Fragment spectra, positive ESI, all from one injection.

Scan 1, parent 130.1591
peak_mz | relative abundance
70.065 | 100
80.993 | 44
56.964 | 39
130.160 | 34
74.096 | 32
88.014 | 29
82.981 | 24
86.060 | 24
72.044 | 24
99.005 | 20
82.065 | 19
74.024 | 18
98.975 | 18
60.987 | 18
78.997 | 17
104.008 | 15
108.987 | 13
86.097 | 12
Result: Precursor loses C4H8 to 74.096. The ion is C8H20N+. Some main peaks are unassigned, so the spectrum may be mixed. Observed at 3.1 min.

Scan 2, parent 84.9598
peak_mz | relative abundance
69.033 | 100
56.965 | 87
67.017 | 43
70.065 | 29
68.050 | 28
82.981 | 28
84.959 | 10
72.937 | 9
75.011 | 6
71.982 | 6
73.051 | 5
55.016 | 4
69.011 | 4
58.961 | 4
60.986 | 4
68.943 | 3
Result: Reads as inorganic or metal-containing ion. Confidence 0.80. Observed at 3.4 min.

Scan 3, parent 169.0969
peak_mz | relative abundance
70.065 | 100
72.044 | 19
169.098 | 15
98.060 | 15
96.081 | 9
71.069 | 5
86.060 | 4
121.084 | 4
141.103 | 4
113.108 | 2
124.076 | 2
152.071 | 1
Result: [M+H]+ of C8H12N2O2; a weak lead is Cyclo(-Ala-Pro), CC1N=C(O)C2CCCN2C1=O or something close to it. Class: Carboxylic acids and derivatives. Confidence 0.52. Observed at 2.7 min.
Chance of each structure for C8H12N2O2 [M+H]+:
  Cyclo(-Ala-Pro), CC1N=C(O)C2CCCN2C1=O 47%
  none of these 53%

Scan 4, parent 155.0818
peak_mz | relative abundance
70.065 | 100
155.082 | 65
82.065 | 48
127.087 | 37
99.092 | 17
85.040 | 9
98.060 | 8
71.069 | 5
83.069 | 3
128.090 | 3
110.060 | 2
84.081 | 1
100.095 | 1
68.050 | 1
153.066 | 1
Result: Precursor loses CO to 127.087. [M+H]+ of C7H10N2O2; probably Cyclo-prolylglycine, O=C1NCC(=O)N2CCCC12 or a near isomer. Class: Carboxylic acids and derivatives. Confidence 0.74. Observed at 2.5 min.
Chance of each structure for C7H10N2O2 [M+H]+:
  Cyclo-prolylglycine, O=C1NCC(=O)N2CCCC12 45%
  none of these 55%

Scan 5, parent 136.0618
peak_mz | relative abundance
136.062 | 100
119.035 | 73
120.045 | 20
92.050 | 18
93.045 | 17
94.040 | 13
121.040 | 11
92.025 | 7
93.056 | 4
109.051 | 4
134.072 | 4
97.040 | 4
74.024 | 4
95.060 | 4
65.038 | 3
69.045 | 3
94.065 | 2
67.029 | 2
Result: Precursor loses NH3 to 119.035. Candidate ion formulas, none certain: C5H6N5+ (score 0.90, explains 51%). The first would be C5H5N5 as [M+H]+. Under C5H6N5+: fragment formulas: 119.035 C5H3N4+, 94.040 C4H4N3+. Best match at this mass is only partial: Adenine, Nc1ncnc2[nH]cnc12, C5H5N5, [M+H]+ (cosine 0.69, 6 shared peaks). Observed at 2.5 min.

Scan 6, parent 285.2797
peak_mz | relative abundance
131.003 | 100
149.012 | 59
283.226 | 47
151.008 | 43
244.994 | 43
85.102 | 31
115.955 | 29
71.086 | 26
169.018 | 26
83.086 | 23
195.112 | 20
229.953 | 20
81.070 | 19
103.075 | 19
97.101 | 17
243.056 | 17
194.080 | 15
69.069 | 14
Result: Fragments with one fitting formula: 97.101 C7H13+, 85.102 C6H13+, 83.086 C6H11+, 81.070 C6H9+, 71.086 C5H11+. No formula scored well. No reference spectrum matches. Observed at 3.5 min.

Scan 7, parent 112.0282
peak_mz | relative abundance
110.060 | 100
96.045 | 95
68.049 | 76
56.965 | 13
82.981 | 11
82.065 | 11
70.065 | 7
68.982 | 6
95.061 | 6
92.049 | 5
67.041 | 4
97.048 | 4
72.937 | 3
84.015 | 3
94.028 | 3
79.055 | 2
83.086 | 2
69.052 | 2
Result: No formula scored well. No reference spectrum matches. Observed at 3.1 min.

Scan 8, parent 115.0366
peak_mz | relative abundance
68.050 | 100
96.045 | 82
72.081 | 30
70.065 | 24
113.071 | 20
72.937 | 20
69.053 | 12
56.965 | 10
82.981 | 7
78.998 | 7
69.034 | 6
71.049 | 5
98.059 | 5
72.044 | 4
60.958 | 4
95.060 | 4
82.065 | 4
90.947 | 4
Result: No formula scored well. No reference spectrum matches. Observed at 3.4 min.

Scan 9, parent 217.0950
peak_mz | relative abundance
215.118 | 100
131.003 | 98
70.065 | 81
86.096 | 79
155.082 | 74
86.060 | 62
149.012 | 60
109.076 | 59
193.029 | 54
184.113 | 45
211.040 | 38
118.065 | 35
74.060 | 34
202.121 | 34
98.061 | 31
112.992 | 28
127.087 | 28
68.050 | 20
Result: The ion is C10H14N2NaO2+. Another ion of the same compound would help confirm this. Observed at 3.0 min.

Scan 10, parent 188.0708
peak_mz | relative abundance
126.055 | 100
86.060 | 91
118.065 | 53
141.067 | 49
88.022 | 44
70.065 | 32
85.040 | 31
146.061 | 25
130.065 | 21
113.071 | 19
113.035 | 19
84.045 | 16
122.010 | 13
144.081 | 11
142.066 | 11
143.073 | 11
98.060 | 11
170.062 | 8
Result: Precursor loses C2H2O to 146.061, CO2 to 144.081, CH2O2 to 142.066. Tentative composition C11H10NO2+. Observed at 2.9 min.

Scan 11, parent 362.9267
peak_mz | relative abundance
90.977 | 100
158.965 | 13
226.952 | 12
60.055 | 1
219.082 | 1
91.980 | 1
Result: Reads as inorganic or metal-containing ion. Confidence 0.80. Observed at 2.2 min.

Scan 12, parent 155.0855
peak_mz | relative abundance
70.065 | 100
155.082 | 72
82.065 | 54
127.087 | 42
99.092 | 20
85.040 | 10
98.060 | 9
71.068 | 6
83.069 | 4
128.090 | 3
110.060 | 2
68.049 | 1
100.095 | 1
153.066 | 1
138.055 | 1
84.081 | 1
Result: No formula scored well. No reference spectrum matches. Observed at 2.6 min.

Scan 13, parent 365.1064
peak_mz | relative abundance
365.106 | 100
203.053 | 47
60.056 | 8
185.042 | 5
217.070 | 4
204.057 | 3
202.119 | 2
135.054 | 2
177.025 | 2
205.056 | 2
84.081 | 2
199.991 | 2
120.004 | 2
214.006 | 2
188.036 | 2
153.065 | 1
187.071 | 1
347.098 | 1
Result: Precursor loses C6H10O5 to 203.053, C6H12O6 to 185.042. Tentative composition C12H22NaO11+. Class: Organooxygen compounds. Confidence 0.84. Observed at 2.3 min.

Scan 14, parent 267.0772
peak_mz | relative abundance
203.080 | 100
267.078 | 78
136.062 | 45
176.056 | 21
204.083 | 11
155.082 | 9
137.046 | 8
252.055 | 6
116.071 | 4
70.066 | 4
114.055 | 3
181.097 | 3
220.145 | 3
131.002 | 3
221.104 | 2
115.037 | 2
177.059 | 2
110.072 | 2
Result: Tentative composition C10H16N2NaO3S+. Confidence 0.66. Observed at 2.6 min.
Chance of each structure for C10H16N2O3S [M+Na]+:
  Cyclo(L-Pro-OMet), C[S+]([O-])CCC1NC(=O)C2CCCN2C1=O 50%
  none of these 50%

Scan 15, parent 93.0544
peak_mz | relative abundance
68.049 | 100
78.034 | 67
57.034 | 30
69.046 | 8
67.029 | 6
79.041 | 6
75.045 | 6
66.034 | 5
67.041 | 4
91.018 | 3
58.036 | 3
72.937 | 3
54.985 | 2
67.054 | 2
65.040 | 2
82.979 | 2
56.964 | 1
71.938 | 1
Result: Precursor loses 2 H2O to 57.034. Main product ions: 75.045 C3H7O2+, 57.034 C3H5O+. The ion is C3H9O3+. Some main peaks are unassigned, so the spectrum may be mixed. Observed at 2.5 min.

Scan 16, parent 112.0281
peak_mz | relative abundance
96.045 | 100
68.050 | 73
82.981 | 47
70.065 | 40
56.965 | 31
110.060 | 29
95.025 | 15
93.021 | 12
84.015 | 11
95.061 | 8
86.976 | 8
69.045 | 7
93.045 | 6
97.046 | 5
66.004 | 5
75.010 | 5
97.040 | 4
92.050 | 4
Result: Fragments with one fitting formula: 95.025 C4H3N2O+. No formula scored well. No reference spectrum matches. Observed at 2.5 min.

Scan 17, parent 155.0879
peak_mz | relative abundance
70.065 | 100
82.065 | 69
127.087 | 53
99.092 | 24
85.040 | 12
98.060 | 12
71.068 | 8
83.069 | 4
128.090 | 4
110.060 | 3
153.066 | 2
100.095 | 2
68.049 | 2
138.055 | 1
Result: No formula scored well. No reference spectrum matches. Observed at 2.6 min.

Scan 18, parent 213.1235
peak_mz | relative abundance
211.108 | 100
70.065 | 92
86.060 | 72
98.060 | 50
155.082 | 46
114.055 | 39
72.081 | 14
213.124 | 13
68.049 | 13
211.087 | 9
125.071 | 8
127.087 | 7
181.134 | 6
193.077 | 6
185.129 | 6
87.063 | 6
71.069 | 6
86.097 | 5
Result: C10H17N2O3+; most likely C10H16N2O3 as [M+H]+. No structure assigned. Class: Carboxylic acids and derivatives. Confidence 0.99. Observed at 2.8 min.
Chance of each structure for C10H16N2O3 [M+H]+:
  CC(C)C1NC(=O)C2C(O)CCN2C1=O 11%
  CC(C)C1NC(=O)C2CC(O)CN2C1=O 6%
  1-(2-oxopropyl)-3-propan-2-ylpiperazine-2,5-dione, CC(=O)CN1CC(=O)NC(C(C)C)C1=O 3%
  CC(C)C1N=C(O)C2CCC(O)N2C1=O (in silico) 3%
  none of these 77%

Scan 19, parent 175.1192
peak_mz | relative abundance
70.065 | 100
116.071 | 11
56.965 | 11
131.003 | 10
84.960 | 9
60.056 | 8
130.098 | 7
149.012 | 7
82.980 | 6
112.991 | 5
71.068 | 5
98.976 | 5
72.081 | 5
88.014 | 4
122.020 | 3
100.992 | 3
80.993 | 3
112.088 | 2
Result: Likely Arginine, NC(N)=NCCCC(N)C(=O)O (C6H14N4O2, [M+H]+). Class: Carboxylic acids and derivatives. Confidence 0.80. Observed at 2.1 min.
Chance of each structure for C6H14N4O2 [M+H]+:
  Arginine, NC(N)=NCCCC(N)C(=O)O 80%
  none of these 20%

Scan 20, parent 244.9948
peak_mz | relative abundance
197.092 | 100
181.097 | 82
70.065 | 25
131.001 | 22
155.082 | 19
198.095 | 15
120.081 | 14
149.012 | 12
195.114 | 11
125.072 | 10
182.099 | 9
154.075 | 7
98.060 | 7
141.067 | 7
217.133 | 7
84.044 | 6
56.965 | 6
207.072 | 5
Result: No formula scored well. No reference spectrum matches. Observed at 3.2 min.

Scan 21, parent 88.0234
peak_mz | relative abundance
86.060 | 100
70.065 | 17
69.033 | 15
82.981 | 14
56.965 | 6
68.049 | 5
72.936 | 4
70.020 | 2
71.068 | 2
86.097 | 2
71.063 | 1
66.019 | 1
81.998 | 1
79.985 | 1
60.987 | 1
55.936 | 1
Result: No formula scored well. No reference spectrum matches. Observed at 3.5 min.

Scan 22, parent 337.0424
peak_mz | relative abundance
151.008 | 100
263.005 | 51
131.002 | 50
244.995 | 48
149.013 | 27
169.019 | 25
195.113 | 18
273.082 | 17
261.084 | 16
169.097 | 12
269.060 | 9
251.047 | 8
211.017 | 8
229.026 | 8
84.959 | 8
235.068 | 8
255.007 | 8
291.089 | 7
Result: Reads as metal adduct ion. Confidence 0.69. Observed at 3.2 min.

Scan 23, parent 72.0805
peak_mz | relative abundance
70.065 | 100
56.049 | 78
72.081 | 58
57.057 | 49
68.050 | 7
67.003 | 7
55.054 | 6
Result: Fragments: 56.049 C3H6N+, 55.054 C4H7+. The ion is C4H10N+. Confidence 1.00. Observed at 2.5 min.

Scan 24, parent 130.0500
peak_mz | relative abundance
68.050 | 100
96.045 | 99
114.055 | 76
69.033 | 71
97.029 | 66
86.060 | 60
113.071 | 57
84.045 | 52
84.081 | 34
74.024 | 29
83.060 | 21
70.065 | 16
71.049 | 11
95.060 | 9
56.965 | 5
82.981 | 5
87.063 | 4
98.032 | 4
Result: Precursor loses CO2 to 86.060, CH2O2 to 84.045. Fragments: 86.060 C4H8NO+, 84.045 C4H6NO+, 69.033 C4H5O+, 68.050 C4H6N+. The ion is C5H8NO3+. Observed at 2.4 min.

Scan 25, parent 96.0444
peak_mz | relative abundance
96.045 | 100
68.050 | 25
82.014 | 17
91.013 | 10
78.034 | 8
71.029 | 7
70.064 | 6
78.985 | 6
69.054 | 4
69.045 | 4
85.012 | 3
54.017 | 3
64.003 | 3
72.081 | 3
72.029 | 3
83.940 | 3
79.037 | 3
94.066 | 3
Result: Precursor loses H2O to 78.034, CO to 68.050. C5H6NO+; most likely C5H5NO as [M+H]+. No structure assigned. Observed at 2.3 min.

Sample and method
Mass spectrometer: maXis
Preparation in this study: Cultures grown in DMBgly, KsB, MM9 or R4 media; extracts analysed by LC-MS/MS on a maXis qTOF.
Run type: medium control
Medium: KsB
Data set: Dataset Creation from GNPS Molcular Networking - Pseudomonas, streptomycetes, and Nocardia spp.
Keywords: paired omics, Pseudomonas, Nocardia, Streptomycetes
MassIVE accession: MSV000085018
